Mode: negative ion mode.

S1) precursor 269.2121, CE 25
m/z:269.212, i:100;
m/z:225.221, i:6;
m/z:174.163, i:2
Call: Composition C16H29O3-; not identified further. A better scan would help confirm this. Elutes at 1146 s.

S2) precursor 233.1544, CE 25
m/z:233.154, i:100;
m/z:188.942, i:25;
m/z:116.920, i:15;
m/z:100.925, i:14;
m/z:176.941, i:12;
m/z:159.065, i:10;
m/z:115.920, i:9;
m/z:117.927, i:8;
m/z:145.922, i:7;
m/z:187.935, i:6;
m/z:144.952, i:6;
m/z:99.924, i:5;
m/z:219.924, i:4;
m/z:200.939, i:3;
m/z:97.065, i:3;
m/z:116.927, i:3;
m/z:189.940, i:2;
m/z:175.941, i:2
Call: Likely inorganic or metal-containing ion. The spectrum may be mixed. Elutes at 1147 s.

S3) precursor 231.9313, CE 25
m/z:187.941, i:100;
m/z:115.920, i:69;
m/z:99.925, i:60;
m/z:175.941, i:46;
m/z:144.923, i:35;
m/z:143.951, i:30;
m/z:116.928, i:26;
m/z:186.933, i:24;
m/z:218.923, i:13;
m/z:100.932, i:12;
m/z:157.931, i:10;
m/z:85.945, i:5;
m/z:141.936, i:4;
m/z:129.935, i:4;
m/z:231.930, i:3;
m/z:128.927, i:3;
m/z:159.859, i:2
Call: Likely inorganic or metal-containing ion. Elutes at 1147 s.

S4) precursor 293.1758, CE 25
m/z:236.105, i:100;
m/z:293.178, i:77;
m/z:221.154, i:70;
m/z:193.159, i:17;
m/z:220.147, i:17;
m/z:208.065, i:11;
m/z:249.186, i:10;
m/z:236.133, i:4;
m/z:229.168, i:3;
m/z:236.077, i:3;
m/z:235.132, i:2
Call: Neutral losses: CO2 to 249.186. Formula candidates: C17H25O4- 0.92. Assuming C17H25O4-: fragment formulas: 249.186 C16H25O2-, 221.154 C14H21O2-. Elutes at 1147 s.

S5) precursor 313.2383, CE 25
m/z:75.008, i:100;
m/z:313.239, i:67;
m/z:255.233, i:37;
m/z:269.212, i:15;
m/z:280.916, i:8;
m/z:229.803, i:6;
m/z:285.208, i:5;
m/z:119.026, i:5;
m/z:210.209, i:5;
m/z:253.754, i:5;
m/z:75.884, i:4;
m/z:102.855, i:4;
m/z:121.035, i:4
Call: Ion C18H33O4-, likely [M-H]- of C18H34O4; structure open. Elutes at 1147 s.

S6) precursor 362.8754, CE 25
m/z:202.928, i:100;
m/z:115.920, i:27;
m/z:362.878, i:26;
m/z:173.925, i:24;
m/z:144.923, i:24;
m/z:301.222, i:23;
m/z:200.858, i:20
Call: Likely inorganic or metal-containing ion. Elutes at 1147 s.

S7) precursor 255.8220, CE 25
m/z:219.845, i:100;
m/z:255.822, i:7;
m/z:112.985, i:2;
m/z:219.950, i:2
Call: Likely inorganic or metal-containing ion. A better scan would help confirm this. Elutes at 1148 s.

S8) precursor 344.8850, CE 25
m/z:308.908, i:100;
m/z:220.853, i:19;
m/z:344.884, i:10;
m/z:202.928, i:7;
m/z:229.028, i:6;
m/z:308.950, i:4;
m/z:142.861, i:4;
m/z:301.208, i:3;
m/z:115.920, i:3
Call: Likely inorganic or metal-containing ion. Elutes at 1148 s.

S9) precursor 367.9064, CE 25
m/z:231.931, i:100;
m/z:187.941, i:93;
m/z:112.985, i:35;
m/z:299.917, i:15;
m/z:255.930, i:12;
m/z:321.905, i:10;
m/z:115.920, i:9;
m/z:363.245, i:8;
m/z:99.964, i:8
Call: Likely inorganic or metal-containing ion. Elutes at 1148 s.

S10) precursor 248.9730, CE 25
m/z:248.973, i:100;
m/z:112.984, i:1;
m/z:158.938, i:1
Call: Likely inorganic or metal-containing ion. A better scan would help confirm this. Elutes at 1148 s.

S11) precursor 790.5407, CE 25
m/z:327.233, i:100, id:C22H31O2-;
m/z:283.269, i:66;
m/z:790.539, i:61, id:C45H77NO8P- (precursor);
m/z:301.230, i:36;
m/z:480.309, i:18, id:C23H47NO7P-;
m/z:144.890, i:14;
m/z:707.772, i:13;
m/z:76.043, i:12
Call: Ion C45H77NO8P-, likely [M-H]- of C45H78NO8P; structure open. Elutes at 1148 s.

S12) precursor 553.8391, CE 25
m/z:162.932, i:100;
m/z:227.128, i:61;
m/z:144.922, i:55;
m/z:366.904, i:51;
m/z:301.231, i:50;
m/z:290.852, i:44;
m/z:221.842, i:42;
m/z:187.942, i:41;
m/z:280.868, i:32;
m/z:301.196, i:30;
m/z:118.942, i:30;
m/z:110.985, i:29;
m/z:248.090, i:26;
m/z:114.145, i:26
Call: Likely inorganic or metal-containing ion. Elutes at 1149 s.

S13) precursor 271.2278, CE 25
m/z:271.228, i:100, id:C16H31O3- (precursor);
m/z:225.222, i:6, id:C15H29O- loss of CH2O2;
m/z:213.096, i:2
Call: Composition C16H31O3-; not identified further. A better scan would help confirm this. Elutes at 1150 s.

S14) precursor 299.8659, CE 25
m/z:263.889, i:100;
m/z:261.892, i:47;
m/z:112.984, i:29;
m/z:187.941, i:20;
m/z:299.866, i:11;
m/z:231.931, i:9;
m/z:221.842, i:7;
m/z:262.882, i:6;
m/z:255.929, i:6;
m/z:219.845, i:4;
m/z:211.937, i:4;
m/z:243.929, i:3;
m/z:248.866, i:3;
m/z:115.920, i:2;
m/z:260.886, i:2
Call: Likely inorganic or metal-containing ion. Elutes at 1152 s.

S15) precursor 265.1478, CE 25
m/z:265.148, i:100, id:C12H25O4S- (precursor);
m/z:96.959, i:5, id:HO4S-;
m/z:180.033, i:1;
m/z:162.838, i:1;
m/z:228.938, i:1;
m/z:164.835, i:1
Call: [M-H]- of C12H26O4S; probably Dodecyl sulfate, CCCCCCCCCCCCOS(=O)(=O)O or a near isomer. A better scan would help confirm this. Elutes at 1152 s.
Possible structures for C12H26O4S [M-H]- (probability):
  0.79 Dodecyl sulfate, CCCCCCCCCCCCOS(=O)(=O)O
  0.21 none of these

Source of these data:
Species: Mus musculus
Mass spectrometer: Thermo Q Exactive Plus Orbitrap
Material: liver
Genotype: wild type
Time: 3 h NAC
Treatment: 24 h fasting then N-acetylcysteine
Method: negative mode, reversed phase C18
Sample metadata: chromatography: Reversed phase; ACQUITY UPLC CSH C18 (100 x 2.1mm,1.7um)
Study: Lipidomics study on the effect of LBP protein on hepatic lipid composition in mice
